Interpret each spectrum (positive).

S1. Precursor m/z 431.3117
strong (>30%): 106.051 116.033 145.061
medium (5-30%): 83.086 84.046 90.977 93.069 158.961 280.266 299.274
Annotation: Best ion formula, uncertain: C22H43N2O6+. Observed at 378 s.

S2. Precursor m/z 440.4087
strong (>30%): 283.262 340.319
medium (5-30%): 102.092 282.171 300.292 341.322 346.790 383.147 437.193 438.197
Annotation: Best ion formula, uncertain: C27H54NO3+. This scan alone may not settle the call. Observed at 378 s.

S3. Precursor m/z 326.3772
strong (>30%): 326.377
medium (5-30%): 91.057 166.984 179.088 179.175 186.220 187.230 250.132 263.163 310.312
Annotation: The ion is C22H48N+. This scan alone may not settle the call. Observed at 381 s.

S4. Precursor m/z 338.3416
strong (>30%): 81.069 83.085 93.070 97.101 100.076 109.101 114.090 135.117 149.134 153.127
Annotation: Likely formula C22H43NO ([M+H]+, ion C22H44NO+). Likely class: Fatty Acyls. Estimated probability 0.93. Observed at 382 s.
Peak assignments: m/z 81.069 C6H9+; m/z 83.085 C6H11+; m/z 93.070 C7H9+; m/z 97.101 C7H13+; m/z 100.076 C5H10NO+; m/z 109.101 C8H13+; m/z 114.090 C6H12NO+; m/z 135.117 C10H15+; m/z 153.127 C10H17O+

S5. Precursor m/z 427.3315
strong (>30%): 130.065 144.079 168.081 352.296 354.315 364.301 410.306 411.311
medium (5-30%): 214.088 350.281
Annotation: The ion is C27H43N2O2+. This scan alone may not settle the call. Observed at 387 s.

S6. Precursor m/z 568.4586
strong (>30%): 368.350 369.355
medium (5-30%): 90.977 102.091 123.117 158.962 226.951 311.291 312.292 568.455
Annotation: Best ion formula, uncertain: C33H62NO6+. This scan alone may not settle the call. Observed at 391 s.

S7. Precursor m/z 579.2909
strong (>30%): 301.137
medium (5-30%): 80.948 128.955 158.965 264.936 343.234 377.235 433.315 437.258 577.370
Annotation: Best ion formula, uncertain: C32H44NaO8+. This scan alone may not settle the call. Some main peaks are unassigned, so the spectrum may be mixed. Observed at 393 s.

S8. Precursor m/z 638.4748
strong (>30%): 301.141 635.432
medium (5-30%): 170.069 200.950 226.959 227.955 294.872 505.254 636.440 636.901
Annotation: Best ion formula, uncertain: C33H69NO8P+. Some main peaks are unassigned, so the spectrum may be mixed. Observed at 393 s.

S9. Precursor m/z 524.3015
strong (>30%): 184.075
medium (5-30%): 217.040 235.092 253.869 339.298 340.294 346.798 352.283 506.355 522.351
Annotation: No confident formula. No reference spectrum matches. Observed at 396 s.

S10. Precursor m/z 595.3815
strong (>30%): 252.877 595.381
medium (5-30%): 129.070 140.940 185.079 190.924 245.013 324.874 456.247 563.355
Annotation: Losses from the precursor: CH4O to 563.355. Low-mass fragments fit 129.070 C10H9+. No confident formula. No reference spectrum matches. Observed at 398 s.

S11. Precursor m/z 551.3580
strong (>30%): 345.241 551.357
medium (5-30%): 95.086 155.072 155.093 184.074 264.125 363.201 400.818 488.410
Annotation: Low-mass fragments fit 155.093 C6H11N4O+, 95.086 C7H11+. No confident formula. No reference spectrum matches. Observed at 398 s.

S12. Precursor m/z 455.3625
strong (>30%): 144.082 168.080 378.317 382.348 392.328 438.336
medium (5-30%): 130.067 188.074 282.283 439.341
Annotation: Best ion formula, uncertain: C29H47N2O2+. This scan alone may not settle the call. Observed at 399 s.

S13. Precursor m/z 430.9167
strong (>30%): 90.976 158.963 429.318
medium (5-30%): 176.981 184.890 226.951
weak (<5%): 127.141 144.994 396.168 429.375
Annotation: Reads as inorganic or metal-containing ion. Estimated probability 0.80. Observed at 405 s.

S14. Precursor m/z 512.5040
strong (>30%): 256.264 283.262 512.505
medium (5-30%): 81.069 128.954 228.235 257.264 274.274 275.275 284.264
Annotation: The ion is C32H66NO3+. This scan alone may not settle the call. Observed at 406 s.

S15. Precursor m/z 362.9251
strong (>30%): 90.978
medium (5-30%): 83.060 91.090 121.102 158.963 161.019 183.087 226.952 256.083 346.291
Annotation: Low-mass fragments fit 121.102 C9H13+, 83.060 C4H7N2+. No confident formula. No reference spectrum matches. Observed at 408 s.

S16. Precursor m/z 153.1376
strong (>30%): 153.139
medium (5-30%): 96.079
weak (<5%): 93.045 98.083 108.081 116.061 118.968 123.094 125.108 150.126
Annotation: Losses from the precursor: C2H7N to 108.081. Low-mass fragments fit 108.081 C7H10N+. No confident formula. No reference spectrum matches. Observed at 408 s.

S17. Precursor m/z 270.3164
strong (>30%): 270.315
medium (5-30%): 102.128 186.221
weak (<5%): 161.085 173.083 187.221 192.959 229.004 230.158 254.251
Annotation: The ion is C18H40N+. This scan alone may not settle the call. Estimated probability 0.95. Observed at 409 s.
Peak assignments: m/z 102.128 C6H16N+; m/z 186.221 C12H28N+; m/z 270.315 C18H40N+ (precursor)

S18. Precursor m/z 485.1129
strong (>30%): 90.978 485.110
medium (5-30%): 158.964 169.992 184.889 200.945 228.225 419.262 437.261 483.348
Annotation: Best ion formula, uncertain: C23H21F3N2NaO3S+. Another ion of the same compound would help confirm this. Observed at 410 s.

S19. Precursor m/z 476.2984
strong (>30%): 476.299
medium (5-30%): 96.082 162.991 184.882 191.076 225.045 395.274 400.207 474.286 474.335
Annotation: Best ion formula, uncertain: C25H43NNaO6+. This scan alone may not settle the call. Observed at 410 s.

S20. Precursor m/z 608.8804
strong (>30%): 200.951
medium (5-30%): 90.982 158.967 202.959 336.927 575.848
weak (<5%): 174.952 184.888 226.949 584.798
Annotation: Reads as inorganic or metal-containing ion. Estimated probability 0.80. Observed at 411 s.

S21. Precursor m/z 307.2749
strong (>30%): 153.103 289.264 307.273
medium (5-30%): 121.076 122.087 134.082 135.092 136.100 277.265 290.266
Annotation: Best ion formula, uncertain: C19H35N2O+. Estimated probability 0.54. Observed at 411 s.
Peak assignments: m/z 121.076 C7H9N2+; m/z 135.092 C8H11N2+; m/z 136.100 C8H12N2+•; m/z 153.103 C8H13N2O+; m/z 277.265 C18H33N2+; m/z 289.264 C19H33N2+; m/z 307.273 C19H35N2O+ (precursor)

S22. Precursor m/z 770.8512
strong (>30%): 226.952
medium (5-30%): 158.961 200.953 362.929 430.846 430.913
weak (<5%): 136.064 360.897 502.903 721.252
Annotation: Likely salt cluster ion: C11H7O18F6Na10+. This scan alone may not settle the call. Estimated probability 0.88. Observed at 411 s.

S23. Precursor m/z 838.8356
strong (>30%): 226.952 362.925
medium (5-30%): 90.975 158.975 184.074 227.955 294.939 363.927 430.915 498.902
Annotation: Likely salt cluster ion: C12H12O24Na13+. Estimated probability 0.71. Observed at 411 s.

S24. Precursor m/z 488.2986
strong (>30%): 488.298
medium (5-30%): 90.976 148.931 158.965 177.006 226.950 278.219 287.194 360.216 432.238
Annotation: Best ion formula, uncertain: C26H43NNaO6+. This scan alone may not settle the call. Observed at 414 s.

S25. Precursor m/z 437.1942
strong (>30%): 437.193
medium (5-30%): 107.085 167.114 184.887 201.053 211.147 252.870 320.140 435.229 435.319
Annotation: Best ion formula, uncertain: C24H30NaO6+. Observed at 415 s.

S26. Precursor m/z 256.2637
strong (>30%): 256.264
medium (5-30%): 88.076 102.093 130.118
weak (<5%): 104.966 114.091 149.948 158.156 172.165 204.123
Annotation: Likely formula C16H33NO ([M+H]+, ion C16H34NO+). Observed at 416 s.

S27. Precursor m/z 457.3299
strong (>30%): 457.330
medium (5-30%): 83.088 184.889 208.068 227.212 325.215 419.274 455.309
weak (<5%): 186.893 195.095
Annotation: Best ion formula, uncertain: C27H46NaO4+. Another ion of the same compound would help confirm this. Observed at 416 s.

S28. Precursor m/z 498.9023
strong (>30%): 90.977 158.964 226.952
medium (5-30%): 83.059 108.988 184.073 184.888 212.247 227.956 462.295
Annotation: Reads as inorganic or metal-containing ion. Estimated probability 0.80. Observed at 418 s.

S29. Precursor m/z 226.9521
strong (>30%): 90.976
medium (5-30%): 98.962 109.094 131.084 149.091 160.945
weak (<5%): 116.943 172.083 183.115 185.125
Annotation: Likely salt cluster ion: C3H3O6Na4+. This scan alone may not settle the call. Estimated probability 0.95. Observed at 418 s.

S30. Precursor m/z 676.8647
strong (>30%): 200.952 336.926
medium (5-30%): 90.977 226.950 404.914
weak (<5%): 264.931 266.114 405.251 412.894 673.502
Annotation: Reads as inorganic or metal-containing ion. Estimated probability 0.65. Observed at 419 s.

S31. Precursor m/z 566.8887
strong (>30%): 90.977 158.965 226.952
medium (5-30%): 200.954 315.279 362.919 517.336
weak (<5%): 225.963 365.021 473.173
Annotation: Reads as inorganic or metal-containing ion. Estimated probability 0.80. Observed at 419 s.

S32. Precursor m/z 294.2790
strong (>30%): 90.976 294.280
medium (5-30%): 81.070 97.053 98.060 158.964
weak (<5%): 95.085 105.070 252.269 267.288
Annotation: Best ion formula, uncertain: C19H36NO+. Observed at 421 s.

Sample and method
Organism: Parabacteroides
Acquired on: maXis
Preparation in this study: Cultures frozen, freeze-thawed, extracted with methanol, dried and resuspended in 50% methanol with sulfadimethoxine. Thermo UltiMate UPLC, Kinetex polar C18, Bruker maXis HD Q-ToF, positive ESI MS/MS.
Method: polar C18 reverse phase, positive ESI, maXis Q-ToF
Strain: Parabacteroides sp. 31_2
Material: bacterial culture
Time: 72 h anaerobic incubation
Extract: methanol
Medium: fecal culture medium with bile salts
Project: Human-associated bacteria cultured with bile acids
